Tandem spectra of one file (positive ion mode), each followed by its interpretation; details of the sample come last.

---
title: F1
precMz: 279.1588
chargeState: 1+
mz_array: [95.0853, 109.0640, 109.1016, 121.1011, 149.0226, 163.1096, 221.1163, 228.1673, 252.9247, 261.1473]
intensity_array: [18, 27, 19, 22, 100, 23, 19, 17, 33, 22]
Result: C16H23O4+; most likely C16H22O4 as [M+H]+. No structure assigned. Likely class: Benzene and substituted derivatives. Retention 1.4 min.
Peak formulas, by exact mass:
  95.0853: C7H11+
  109.0640: C7H9O+
  109.1016: C8H13+
  121.1011: C9H13+
  149.0226: C8H5O3+
  221.1163: C13H17O3+
  261.1473: C16H21O3+

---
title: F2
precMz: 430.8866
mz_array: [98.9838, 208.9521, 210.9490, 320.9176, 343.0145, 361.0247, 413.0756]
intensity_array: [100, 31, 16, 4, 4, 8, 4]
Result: Likely inorganic or metal-containing ion. Retention 0.3 min.

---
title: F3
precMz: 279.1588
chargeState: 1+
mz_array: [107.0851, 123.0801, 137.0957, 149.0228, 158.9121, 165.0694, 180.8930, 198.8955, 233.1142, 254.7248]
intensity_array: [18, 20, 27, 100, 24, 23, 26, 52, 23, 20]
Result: C16H23O4+; most likely C16H22O4 as [M+H]+. No structure assigned. Retention 2.5 min.
Peak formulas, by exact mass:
  107.0851: C8H11+
  123.0801: C8H11O+
  137.0957: C9H13O+
  149.0228: C8H5O3+
  165.0694: C13H9+

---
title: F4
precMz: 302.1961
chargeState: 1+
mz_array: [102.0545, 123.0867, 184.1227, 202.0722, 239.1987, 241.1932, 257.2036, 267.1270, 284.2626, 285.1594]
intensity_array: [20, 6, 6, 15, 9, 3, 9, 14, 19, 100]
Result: Ion formula C15H28NO5+; adduct and structure open. This scan alone may not settle the call. Retention 2.9 min.

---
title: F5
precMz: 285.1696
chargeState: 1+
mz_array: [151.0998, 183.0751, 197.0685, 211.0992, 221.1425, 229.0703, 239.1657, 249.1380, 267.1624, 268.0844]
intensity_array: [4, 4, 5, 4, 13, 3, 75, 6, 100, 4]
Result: Ion formula probably C15H25O5+. Retention 2.9 min.

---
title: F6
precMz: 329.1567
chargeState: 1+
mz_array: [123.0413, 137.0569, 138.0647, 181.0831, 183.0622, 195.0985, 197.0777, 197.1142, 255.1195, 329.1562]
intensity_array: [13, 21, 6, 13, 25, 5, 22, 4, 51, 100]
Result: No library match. Candidate ion formulas, none certain: C14H26NaO7+, score 0.16. Retention 4.3 min.

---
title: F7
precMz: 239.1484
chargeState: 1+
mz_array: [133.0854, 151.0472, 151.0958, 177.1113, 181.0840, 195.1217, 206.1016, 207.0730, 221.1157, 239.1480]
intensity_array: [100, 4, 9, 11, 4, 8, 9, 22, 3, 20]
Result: Likely pentaethylene glycol, OCCOCCOCCOCCOCCO (C10H22O6, [M+H]+). Retention 3.1 min.
Peak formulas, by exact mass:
  133.0854: C6H13O3+
  151.0958: C6H15O4+
  177.1113: C8H17O4+
  195.1217: C8H19O5+
  239.1480: C10H23O6+ precursor
Candidates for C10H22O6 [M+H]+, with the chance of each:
  pentaethylene glycol, OCCOCCOCCOCCOCCO (0.88)
  something else (0.12)

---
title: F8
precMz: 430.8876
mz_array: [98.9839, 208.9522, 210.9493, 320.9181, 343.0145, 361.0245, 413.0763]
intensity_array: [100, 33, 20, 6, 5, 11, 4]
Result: Likely inorganic or metal-containing ion. Retention 1.3 min.

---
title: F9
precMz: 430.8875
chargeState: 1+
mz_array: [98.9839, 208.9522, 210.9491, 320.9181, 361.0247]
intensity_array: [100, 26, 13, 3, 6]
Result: Likely inorganic or metal-containing ion. Retention 3.7 min.

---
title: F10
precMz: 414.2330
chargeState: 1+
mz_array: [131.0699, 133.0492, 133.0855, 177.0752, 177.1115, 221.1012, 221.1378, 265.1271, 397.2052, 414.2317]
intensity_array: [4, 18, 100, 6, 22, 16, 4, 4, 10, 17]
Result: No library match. Candidate ion formulas, none certain: C17H36NO10+, score 0.73. Top candidate: [M+NH4]+ of C17H32O10. If C17H36NO10+: peaks explained: 397.2052 C17H33O10+, 221.1378 C10H21O5+, 221.1012 C9H17O6+, 177.1115 C8H17O4+, 177.0752 C7H13O5+, 133.0855 C6H13O3+, 133.0492 C5H9O4+, 131.0699 C6H11O3+. Retention 4.5 min.

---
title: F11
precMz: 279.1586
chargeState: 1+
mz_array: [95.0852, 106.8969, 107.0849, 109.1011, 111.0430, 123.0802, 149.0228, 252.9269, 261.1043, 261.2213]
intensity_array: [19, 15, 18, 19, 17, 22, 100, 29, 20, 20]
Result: C16H23O4+; most likely C16H22O4 as [M+H]+. No structure assigned. Likely class: Benzene and substituted derivatives. Retention 0.3 min.
Peak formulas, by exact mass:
  95.0852: C7H11+
  107.0849: C8H11+
  109.1011: C8H13+
  111.0430: C6H7O2+
  123.0802: C8H11O+
  149.0228: C8H5O3+

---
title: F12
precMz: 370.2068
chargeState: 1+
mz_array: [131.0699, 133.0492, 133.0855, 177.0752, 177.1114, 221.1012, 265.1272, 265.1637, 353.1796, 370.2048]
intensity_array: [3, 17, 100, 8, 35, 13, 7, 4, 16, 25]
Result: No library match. Candidate ion formulas, none certain: C15H32NO9+, score 0.60. Top candidate: [M+NH4]+ of C15H28O9. If C15H32NO9+: main product ions: 353.1796 C15H29O9+, 265.1272 C11H21O7+, 221.1012 C9H17O6+, 177.1114 C8H17O4+, 177.0752 C7H13O5+, 133.0855 C6H13O3+, 133.0492 C5H9O4+. Losses from the precursor: NH3 to 353.1796. Retention 4.4 min.

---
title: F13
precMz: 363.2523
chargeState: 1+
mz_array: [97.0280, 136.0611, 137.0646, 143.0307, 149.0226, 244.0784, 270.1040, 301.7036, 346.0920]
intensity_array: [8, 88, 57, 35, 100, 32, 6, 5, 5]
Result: C22H35O4+; most likely C22H34O4 as [M+H]+. No structure assigned. Some main peaks are unassigned, so the spectrum may be mixed. Retention 2.5 min.

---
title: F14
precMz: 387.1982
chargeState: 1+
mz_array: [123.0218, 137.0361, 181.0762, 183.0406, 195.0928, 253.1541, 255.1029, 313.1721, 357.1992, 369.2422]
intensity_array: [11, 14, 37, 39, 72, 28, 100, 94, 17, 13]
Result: Ion formula probably C17H32NaO8+. This scan alone may not settle the call. Some main peaks are unassigned, so the spectrum may be mixed. Retention 4.4 min.

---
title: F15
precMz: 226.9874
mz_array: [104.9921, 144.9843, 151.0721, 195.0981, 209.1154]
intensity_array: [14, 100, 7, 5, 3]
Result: Reads as salt cluster ion (C4H7O5Na4+). Retention 3.3 min.

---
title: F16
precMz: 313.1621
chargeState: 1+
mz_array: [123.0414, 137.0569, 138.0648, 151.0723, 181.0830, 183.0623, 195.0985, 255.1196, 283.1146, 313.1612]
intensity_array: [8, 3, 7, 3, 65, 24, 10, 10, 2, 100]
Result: C14H26NaO6+; most likely C14H26O6 as [M+Na]+. No structure assigned. Retention 4.1 min.
Peak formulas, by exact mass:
  123.0414: C5H8NaO2+
  137.0569: C6H10NaO2+
  151.0723: C7H12NaO2+
  181.0830: C8H14NaO3+
  183.0623: C7H12NaO4+
  195.0985: C9H16NaO3+
  255.1196: C11H20NaO5+
  313.1612: C14H26NaO6+ precursor

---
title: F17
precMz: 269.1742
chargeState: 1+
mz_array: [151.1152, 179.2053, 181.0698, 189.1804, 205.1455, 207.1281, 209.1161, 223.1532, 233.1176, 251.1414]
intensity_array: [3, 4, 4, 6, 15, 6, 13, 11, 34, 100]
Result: Ion formula C15H25O4+; adduct and structure open. This scan alone may not settle the call. Some main peaks are unassigned, so the spectrum may be mixed. Retention 2.8 min.

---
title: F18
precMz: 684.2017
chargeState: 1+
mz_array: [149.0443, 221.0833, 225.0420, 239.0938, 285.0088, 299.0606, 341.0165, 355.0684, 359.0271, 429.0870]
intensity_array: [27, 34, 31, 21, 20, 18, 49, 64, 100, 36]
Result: Likely siloxane background ion. Retention 1.2 min.

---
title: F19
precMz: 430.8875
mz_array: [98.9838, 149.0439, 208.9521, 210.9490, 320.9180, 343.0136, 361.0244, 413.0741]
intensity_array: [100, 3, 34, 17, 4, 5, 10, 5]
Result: Likely inorganic or metal-containing ion. Retention 2.4 min.

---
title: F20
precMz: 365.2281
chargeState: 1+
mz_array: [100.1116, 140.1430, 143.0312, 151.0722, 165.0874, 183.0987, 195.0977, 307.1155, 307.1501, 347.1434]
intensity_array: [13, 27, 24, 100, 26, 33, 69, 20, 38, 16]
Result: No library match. Formula: undetermined. Fragments with one fitting formula: 140.1430 C9H18N+, 100.1116 C6H14N+. Retention 4.0 min.

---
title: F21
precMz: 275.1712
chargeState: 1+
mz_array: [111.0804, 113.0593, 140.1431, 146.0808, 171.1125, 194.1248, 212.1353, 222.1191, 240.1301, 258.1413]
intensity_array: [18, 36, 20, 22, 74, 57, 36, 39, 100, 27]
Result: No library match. Formula: undetermined. Fragments with one fitting formula: 146.0808 C6H12NO3+, 140.1431 C9H18N+. Retention 4.0 min.

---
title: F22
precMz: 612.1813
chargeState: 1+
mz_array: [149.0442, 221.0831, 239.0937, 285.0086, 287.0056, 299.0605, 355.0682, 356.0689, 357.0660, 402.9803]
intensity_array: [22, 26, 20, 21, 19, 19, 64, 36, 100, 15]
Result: Likely siloxane background ion. This scan alone may not settle the call. Retention 1.1 min.

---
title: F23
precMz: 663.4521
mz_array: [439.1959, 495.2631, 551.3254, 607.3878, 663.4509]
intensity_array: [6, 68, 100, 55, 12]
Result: Likely Tris(2,4-di-tert-butylphenyl)phosphate, CC(C)(C)c1ccc(OP(=O)(Oc2ccc(C(C)(C)C)cc2C(C)(C)C)Oc2ccc(C(C)(C)C)cc2C(C)(C)C)c(C(C)(C)C)c1 or a close isomer (C42H63O4P, [M+H]+). Retention 2.6 min.
Peak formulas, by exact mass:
  495.2631: C30H40O4P+
  551.3254: C34H48O4P+
  607.3878: C38H56O4P+
  663.4509: C42H64O4P+ precursor
Candidates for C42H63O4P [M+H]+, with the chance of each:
  Tris(2,4-di-tert-butylphenyl)phosphate, CC(C)(C)c1ccc(OP(=O)(Oc2ccc(C(C)(C)C)cc2C(C)(C)C)Oc2ccc(C(C)(C)C)cc2C(C)(C)C)c(C(C)(C)C)c1 (0.39)
  tris(3,5-ditert-butylphenyl) phosphate, CC(C)(C)c1cc(OP(=O)(Oc2cc(C(C)(C)C)cc(C(C)(C)C)c2)Oc2cc(C(C)(C)C)cc(C(C)(C)C)c2)cc(C(C)(C)C)c1 (0.04)
  something else (0.57)

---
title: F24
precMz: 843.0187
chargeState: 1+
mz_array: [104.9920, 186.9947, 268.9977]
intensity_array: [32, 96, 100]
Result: Reads as salt cluster ion (C20H30O20Na11+). Retention 3.2 min.

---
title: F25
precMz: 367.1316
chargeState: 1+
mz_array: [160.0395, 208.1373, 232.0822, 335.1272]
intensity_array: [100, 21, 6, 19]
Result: [M+H]+ of C17H22N2O5S; best candidate, uncertain: COC(=O)C(NC(=O)Cc1ccccc1)C1NC(C(=O)O)C(C)(C)S1. This scan alone may not settle the call. Retention 2.8 min.
Peak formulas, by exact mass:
  160.0395: C9H6NO2+
Candidates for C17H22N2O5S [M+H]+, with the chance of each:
  COC(=O)C(NC(=O)Cc1ccccc1)C1NC(C(=O)O)C(C)(C)S1 (0.67)
  something else (0.33)

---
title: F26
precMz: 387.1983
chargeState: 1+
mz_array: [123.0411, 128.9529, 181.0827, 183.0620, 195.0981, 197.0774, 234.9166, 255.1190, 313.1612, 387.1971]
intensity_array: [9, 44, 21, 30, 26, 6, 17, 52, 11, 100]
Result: C17H32NaO8+; most likely C17H32O8 as [M+Na]+. No structure assigned. This scan alone may not settle the call. Retention 3.4 min.
Peak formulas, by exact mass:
  123.0411: C5H8NaO2+
  181.0827: C8H14NaO3+
  183.0620: C7H12NaO4+
  195.0981: C9H16NaO3+
  197.0774: C8H14NaO4+
  255.1190: C11H20NaO5+
  313.1612: C14H26NaO6+
  387.1971: C17H32NaO8+ precursor

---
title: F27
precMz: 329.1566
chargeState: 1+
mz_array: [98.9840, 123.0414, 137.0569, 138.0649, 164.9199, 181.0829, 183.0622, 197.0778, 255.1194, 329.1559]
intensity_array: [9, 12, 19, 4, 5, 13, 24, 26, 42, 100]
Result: C14H26NaO7+; most likely C14H26O7 as [M+Na]+. No structure assigned. This scan alone may not settle the call. Retention 3.3 min.
Peak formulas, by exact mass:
  123.0414: C5H8NaO2+
  137.0569: C6H10NaO2+
  181.0829: C8H14NaO3+
  183.0622: C7H12NaO4+
  197.0778: C8H14NaO4+
  255.1194: C11H20NaO5+
  329.1559: C14H26NaO7+ precursor

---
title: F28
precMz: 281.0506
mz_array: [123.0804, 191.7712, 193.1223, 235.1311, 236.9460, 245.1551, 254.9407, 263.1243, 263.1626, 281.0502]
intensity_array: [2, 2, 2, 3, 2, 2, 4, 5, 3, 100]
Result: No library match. Formula: undetermined. Retention 2.3 min.

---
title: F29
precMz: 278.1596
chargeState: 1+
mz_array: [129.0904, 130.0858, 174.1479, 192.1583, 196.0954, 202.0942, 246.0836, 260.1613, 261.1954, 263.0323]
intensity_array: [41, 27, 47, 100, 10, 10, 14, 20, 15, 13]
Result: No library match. Candidate ion formulas, none certain: C12H24NO6+, score 0.40. Losses from the precursor: C3H2O3 to 192.1583. Retention 4.3 min.

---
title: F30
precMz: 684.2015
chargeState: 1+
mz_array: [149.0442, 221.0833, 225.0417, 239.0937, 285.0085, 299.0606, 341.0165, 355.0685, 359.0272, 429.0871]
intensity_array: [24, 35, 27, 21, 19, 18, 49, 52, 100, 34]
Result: Likely siloxane background ion. Retention 3.6 min.

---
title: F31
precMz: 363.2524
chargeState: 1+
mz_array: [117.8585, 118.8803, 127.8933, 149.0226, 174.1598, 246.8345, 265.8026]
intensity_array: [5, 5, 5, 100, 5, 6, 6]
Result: [M+H]+ of C22H34O4; a weak lead is Diheptyl phthalate, CCCCCCCOC(=O)c1ccccc1C(=O)OCCCCCCC or something close to it. Retention 1.4 min.
Peak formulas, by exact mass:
  149.0226: C8H5O3+
Candidates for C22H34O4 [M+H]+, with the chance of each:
  Diheptyl phthalate, CCCCCCCOC(=O)c1ccccc1C(=O)OCCCCCCC (0.35)
  Diisoheptyl phthalate, CC(C)CCCCOC(=O)c1ccccc1C(=O)OCCCCC(C)C (0.05)
  something else (0.60)

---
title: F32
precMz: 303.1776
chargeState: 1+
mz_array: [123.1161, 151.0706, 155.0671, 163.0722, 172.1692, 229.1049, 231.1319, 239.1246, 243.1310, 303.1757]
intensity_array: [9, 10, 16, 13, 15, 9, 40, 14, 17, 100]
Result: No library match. Formula: undetermined. Losses from the precursor: C6H12O6 to 123.1161. Fragments with one fitting formula: 123.1161 C9H15+. Retention 4.2 min.

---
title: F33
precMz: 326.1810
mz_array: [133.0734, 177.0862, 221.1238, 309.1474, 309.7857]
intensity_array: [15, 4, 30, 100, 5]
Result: Ion formula C13H28NO8+; adduct and structure open. This scan alone may not settle the call. Some main peaks are unassigned, so the spectrum may be mixed. Retention 4.1 min.

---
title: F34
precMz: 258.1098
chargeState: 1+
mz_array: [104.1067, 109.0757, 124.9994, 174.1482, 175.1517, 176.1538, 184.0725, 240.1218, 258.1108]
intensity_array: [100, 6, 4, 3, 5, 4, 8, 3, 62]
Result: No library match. Candidate ion formulas, none certain: C8H21NO6P+, score 0.19; C10H21KNO4+, score 0.09. Fragments with one fitting formula: 109.0757 C6H9N2+, 104.1067 C5H14NO+. Possible markers: 104.1067 (choline). Retention 2.6 min.

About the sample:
Sample origin: Homo sapiens
MS platform: LTQ Orbitrap Velos
Material: primary lung fibroblasts
Method: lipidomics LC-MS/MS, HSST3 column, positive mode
Time: 0 h
Treatment: mock infection (control)
Dataset: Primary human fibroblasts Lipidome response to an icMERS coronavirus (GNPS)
